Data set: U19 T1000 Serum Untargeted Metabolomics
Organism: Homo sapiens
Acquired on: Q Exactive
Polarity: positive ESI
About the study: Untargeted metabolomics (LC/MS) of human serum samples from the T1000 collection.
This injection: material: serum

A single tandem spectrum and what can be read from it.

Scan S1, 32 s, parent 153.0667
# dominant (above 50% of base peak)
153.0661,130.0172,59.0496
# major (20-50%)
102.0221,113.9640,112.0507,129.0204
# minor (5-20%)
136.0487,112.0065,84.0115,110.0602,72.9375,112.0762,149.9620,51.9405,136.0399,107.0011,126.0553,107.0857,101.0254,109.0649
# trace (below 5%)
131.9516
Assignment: Likely formula C7H8N2O2 ([M+H]+, ion C7H9N2O2+).
